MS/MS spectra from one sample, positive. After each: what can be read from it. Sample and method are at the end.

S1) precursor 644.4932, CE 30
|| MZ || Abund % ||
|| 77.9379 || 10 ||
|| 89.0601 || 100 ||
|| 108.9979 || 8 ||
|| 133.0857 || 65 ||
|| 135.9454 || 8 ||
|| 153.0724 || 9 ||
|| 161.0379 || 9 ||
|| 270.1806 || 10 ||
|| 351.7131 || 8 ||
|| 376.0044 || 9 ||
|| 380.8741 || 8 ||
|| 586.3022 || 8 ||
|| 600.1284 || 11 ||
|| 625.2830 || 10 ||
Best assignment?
[M+NH4]+ of C32H66O11; a weak lead is CCCCCCCCCCCCOCCOCCOCCOCCOCCOCCOCCOCCOCCOCCO or something close to it. Likely class: Organooxygen compounds. Confidence 0.58. RT = 13.4 min.
Chance of each structure for C32H66O11 [M+NH4]+: CCCCCCCCCCCCOCCOCCOCCOCCOCCOCCOCCOCCOCCOCCO, p=0.58; CCCCCCOCCOCCOCCOCCOCCOCCOCCOCCOCCOCCOCCCCCC, p=0.04; CCCCCCCOCCOCCOCCOCCOCCOCCOCCOCCOCCOCCOCCCCC, p=0.03; something else, p=0.35
Assigned peaks: 89.0601 C4H9O2+; 133.0857 C6H13O3+

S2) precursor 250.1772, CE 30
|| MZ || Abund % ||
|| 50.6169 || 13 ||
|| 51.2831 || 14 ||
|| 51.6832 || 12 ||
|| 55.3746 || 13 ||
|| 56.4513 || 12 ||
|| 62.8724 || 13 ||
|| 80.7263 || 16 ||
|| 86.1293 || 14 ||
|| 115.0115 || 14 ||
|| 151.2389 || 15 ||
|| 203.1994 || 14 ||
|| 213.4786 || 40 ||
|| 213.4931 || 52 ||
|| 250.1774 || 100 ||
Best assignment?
Composition C13H25NNaO2+; not identified further. Another ion of the same compound would help confirm this. Much of the strong signal is not assigned to this ion. RT = 13.4 min

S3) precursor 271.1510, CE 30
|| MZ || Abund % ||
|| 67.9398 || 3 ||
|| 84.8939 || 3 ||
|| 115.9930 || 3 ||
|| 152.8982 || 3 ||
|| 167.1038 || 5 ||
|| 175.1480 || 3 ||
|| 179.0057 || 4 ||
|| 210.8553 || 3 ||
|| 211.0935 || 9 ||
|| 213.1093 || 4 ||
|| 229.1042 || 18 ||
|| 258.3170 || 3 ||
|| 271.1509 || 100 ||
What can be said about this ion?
Neutral losses: C3H6 to 229.1042. RT = 13.4 min

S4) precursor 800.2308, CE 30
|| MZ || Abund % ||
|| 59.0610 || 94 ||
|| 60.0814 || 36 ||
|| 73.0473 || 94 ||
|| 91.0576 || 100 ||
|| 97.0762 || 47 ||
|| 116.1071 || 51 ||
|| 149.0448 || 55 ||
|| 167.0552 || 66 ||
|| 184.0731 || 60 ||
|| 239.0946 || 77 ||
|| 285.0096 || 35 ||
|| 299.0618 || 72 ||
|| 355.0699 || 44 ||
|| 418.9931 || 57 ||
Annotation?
Small ions: 149.0448 C5H9O5+, 116.1071 C6H14NO+, 97.0762 C5H9N2+. RT = 13.4 min

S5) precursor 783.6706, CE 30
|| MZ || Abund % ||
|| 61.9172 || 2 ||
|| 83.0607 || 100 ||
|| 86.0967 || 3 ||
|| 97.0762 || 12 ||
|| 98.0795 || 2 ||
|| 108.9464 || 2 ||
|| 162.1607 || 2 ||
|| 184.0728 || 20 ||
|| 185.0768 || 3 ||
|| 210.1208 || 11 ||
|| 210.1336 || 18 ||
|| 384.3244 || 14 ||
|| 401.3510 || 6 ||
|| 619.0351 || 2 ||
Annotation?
Small ions: 97.0762 C5H9N2+, 83.0607 C4H7N2+. RT = 13.4 min

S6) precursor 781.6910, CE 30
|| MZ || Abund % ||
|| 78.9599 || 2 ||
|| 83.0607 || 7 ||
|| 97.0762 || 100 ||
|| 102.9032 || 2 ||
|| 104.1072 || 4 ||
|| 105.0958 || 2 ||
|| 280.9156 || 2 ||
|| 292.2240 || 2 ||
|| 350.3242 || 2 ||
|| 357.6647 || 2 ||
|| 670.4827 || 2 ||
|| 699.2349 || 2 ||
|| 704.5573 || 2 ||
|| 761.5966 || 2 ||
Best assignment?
Small ions: 97.0762 C5H9N2+, 83.0607 C4H7N2+. RT = 13.4 min

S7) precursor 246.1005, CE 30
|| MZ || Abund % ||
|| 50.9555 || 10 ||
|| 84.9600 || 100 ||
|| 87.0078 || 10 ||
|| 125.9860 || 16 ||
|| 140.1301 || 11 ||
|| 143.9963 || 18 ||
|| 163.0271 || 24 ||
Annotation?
Likely calcium adduct ion: CaC9H20NO4+. Confidence 0.51. RT = 13.4 min

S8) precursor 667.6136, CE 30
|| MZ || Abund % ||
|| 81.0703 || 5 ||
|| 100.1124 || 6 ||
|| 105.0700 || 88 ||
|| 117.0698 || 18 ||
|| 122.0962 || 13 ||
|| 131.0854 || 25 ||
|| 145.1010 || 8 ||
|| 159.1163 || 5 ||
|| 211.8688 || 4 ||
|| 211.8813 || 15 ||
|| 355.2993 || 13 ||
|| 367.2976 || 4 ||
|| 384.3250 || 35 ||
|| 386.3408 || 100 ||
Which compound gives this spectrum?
Small ions: 145.1010 C11H13+, 131.0854 C10H11+, 122.0962 C8H12N+, 117.0698 C9H9+, 105.0700 C8H9+, 100.1124 C6H14N+. RT = 13.4 min

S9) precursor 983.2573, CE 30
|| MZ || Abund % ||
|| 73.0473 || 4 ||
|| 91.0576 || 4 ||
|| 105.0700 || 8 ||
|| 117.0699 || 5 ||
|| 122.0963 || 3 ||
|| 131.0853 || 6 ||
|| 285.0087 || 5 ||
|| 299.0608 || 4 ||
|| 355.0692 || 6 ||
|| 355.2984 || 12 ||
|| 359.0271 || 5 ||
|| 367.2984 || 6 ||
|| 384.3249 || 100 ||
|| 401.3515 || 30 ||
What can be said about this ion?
Small ions: 131.0853 C10H11+, 105.0700 C8H9+. RT = 13.4 min

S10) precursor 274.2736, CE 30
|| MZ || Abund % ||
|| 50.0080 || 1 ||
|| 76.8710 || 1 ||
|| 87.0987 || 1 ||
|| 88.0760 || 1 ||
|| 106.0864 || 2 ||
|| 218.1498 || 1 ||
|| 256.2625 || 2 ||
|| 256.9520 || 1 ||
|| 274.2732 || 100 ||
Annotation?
[M+H]+ of C16H35NO2; a weak lead is Lauryldiethanolamine, CCCCCCCCCCCCN(CCO)CCO or something close to it. RT = 13.4 min

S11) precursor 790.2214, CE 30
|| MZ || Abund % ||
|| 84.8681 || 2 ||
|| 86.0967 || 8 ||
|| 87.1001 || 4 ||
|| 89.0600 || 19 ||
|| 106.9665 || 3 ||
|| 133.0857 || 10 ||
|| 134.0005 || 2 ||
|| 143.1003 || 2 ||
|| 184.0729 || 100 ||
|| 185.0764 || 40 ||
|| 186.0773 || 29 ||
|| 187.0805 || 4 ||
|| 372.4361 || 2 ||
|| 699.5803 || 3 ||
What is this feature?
Small ions: 133.0857 C6H13O3+, 89.0600 C4H9O2+, 86.0967 C5H12N+. Commonly read as 89.0600 (polyethylene glycol unit), though other structures fit. RT = 13.4 min

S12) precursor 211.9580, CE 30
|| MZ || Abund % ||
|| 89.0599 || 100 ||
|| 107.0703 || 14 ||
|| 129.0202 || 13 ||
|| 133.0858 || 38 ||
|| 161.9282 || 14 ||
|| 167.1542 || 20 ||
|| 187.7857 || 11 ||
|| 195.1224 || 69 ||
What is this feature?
Unknown. The spectrum may be mixed. RT = 13.4 min

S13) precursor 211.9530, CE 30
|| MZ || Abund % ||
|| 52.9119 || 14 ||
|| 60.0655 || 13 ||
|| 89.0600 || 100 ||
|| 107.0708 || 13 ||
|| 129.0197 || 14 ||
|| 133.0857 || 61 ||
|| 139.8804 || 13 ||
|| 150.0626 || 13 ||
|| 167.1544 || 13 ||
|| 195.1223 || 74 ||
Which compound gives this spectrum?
Unassigned. The spectrum may be mixed. RT = 13.4 min

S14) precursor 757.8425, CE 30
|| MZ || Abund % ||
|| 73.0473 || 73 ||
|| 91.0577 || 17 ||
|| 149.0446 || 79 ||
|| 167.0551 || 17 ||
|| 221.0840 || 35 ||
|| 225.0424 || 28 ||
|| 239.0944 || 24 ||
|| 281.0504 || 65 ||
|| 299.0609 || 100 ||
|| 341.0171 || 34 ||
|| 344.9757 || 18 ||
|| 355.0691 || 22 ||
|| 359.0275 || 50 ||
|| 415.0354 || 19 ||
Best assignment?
Small ions: 149.0446 C5H9O5+. The spectrum may be mixed. RT = 13.4 min

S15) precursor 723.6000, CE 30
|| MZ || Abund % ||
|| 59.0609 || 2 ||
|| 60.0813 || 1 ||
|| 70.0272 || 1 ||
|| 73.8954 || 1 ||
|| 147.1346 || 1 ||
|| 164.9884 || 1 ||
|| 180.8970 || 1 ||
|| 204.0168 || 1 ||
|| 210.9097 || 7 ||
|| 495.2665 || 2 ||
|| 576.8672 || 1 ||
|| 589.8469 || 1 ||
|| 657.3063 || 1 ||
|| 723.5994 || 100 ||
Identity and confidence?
Small ions: 60.0813 C3H10N+, 59.0609 C2H7N2+. RT = 13.4 min

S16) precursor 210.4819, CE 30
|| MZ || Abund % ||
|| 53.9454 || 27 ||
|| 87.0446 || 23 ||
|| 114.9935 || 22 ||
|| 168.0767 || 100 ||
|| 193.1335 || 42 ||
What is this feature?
Unassigned. The spectrum may be mixed. RT = 13.5 min

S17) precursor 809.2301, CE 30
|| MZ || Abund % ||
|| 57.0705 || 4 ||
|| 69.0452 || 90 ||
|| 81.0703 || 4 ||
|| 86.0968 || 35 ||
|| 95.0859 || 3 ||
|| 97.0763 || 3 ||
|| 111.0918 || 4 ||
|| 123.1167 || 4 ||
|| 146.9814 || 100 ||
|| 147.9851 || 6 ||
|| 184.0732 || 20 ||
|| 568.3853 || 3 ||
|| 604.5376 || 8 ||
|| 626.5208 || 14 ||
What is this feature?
Small ions: 86.0968 C5H12N+, 69.0452 C3H5N2+. The spectrum may be mixed. RT = 13.5 min

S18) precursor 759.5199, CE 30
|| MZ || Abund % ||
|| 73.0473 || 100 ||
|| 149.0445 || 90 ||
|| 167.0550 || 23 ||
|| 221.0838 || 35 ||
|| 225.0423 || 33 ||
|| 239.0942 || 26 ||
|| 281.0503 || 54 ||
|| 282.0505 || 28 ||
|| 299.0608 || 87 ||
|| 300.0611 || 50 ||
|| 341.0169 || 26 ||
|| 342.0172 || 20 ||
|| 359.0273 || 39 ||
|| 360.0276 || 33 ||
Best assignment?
Small ions: 149.0445 C5H9O5+. The spectrum may be mixed. RT = 13.5 min

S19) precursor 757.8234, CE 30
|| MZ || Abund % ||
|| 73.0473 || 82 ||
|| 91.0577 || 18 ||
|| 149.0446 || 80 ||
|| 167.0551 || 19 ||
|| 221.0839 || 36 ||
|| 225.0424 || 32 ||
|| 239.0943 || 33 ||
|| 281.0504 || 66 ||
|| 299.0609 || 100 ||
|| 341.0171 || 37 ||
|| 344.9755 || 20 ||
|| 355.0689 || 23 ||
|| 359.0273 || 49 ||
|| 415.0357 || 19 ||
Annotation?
Small ions: 149.0446 C5H9O5+. The spectrum may be mixed. RT = 13.5 min

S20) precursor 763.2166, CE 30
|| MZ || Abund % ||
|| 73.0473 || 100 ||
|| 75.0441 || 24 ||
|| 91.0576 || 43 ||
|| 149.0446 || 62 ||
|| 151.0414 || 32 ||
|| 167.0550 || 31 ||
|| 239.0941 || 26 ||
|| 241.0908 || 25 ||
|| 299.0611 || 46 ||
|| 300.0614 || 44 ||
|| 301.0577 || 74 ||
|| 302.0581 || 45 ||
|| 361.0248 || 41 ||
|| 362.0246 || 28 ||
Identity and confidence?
Small ions: 149.0446 C5H9O5+, 75.0441 C3H7O2+. RT = 13.5 min

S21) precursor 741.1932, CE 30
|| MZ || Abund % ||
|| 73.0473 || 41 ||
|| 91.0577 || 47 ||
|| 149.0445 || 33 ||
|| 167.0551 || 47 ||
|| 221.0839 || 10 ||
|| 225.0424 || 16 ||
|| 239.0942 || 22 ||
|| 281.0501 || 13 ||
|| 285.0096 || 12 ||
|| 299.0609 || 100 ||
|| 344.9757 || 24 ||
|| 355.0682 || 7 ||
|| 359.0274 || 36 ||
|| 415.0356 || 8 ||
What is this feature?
Small ions: 149.0445 C5H9O5+. RT = 13.5 min

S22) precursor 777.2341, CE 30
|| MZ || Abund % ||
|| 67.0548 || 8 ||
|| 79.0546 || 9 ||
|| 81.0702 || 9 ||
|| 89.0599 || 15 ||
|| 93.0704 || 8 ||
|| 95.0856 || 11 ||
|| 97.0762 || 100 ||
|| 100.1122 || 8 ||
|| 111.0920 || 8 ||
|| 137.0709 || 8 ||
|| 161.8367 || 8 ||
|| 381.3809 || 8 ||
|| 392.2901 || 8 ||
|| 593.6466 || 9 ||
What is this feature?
Small ions: 137.0709 C7H9N2O+, 111.0920 C6H11N2+, 100.1122 C6H14N+, 97.0762 C5H9N2+, 95.0856 C7H11+, 93.0704 C7H9+, 89.0599 C4H9O2+, 81.0702 C6H9+, 79.0546 C6H7+, 67.0548 C5H7+. The spectrum may be mixed. RT = 13.5 min

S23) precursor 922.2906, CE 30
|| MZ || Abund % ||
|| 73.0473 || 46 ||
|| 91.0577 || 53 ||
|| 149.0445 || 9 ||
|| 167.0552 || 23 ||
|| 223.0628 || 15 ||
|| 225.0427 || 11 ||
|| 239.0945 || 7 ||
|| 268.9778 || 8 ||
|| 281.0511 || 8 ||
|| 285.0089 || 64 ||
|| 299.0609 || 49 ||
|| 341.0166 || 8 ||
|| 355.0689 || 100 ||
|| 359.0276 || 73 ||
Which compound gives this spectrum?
Likely siloxane background ion. Confidence 0.95. RT = 13.5 min

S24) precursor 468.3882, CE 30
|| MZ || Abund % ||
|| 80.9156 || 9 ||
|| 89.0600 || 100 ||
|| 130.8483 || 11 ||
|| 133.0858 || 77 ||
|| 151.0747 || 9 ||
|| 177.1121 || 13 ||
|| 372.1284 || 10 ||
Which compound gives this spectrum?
C24H54NO7+; most likely C24H50O7 as [M+NH4]+. No structure assigned. Likely class: Organooxygen compounds. Confidence 0.85. RT = 13.5 min.
Chance of each structure for C24H50O7 [M+NH4]+: Hexaethylene glycol monododecyl ether, CCCCCCCCCCCCOCCOCCOCCOCCOCCOCCO, p=0.09; CCCCCCCCCCC(C)OCCOCCOCCOCCOCCOCCO (in silico), p=0.05; CCCCCCCC(CCCC)OCCOCCOCCOCCOCCOCCO, p=0.04; something else, p=0.82
Assigned peaks: 151.0747 C9H11O2+

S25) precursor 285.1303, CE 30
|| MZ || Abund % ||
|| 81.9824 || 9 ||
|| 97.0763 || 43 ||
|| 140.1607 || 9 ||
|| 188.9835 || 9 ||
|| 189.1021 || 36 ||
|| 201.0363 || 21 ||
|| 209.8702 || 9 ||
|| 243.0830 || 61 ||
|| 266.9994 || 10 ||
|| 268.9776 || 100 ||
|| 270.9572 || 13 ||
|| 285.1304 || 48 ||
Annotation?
Neutral losses: C3H6 to 243.0830. RT = 13.5 min

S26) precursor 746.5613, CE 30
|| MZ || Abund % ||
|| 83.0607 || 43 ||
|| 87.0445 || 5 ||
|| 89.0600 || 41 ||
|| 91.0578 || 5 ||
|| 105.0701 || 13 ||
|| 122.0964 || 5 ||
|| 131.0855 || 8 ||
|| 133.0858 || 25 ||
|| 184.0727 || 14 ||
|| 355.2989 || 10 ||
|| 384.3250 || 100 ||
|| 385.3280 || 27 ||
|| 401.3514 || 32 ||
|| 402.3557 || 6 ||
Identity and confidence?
Best ion formula, uncertain: C37H80NO13+. This spectrum alone may not be enough to confirm it. Confidence 0.72. The spectrum may be mixed. RT = 13.5 min.
Assigned peaks: 87.0445 C4H7O2+; 89.0600 C4H9O2+; 105.0701 C8H9+; 131.0855 C10H11+; 133.0858 C6H13O3+; 184.0727 C9H12O4+•; 355.2989 C25H39O+

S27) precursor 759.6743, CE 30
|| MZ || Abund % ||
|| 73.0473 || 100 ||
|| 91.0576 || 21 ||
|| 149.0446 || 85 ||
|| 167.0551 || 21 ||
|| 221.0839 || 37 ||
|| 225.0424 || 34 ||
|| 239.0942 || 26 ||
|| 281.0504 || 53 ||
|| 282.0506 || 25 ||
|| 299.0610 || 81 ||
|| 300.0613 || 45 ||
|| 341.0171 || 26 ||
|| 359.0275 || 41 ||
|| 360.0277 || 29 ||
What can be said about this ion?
Small ions: 149.0446 C5H9O5+. The spectrum may be mixed. RT = 13.5 min

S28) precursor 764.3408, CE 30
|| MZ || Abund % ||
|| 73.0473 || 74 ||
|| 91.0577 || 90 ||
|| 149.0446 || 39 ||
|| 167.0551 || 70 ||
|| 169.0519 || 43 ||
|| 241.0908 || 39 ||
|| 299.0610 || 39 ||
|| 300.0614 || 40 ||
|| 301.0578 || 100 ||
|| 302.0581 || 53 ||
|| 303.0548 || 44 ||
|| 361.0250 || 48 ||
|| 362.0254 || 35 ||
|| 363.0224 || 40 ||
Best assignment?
Small ions: 149.0446 C5H9O5+. The spectrum may be mixed. RT = 13.6 min

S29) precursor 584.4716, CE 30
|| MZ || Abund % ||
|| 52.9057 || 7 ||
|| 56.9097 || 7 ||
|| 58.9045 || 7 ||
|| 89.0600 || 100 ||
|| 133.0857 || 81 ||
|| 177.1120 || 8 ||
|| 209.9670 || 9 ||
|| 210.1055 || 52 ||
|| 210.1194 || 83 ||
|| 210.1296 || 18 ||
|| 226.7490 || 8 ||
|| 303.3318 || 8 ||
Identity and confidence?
[M+NH4]+ of C30H62O9; a weak lead is CCCCCCCCCCCCCCOCCOCCOCCOCCOCCOCCOCCOCCO or something close to it. Likely class: Organooxygen compounds. A better scan would help confirm this. Confidence 0.55. RT = 13.6 min.
Chance of each structure for C30H62O9 [M+NH4]+: CCCCCCCCCCCCCCOCCOCCOCCOCCOCCOCCOCCOCCO, p=0.55; something else, p=0.45
Assigned peaks: 89.0600 C4H9O2+; 133.0857 C6H13O3+; 177.1120 C8H17O4+

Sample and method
Mass spectrometer: Thermo Q Exactive HF-X Orbitrap
Study design: Lipidomics of plasma lipoprotein fractions separated by size exclusion chromatography from transgenic mice carrying human PNPLA3 I148M or wild-type PNPLA3. The aim is to compare triglyceride abundance across VLDL fractions to assess VLDL secretion differences.
Sample: run type: pooled QC; method: reversed phase C30, polarity switching; chromatography: Reversed phase; Thermo Accucore C30 (150 x 2.1 mm, 2.6 µm); material: Blood (plasma); sample source: Plasma VLDL Fraction
Data set: Lipidomics characterization from plasma VLDL fractions isolated from human PNPLA3 wild type and human PNPLA3(I148M) knock in mice.
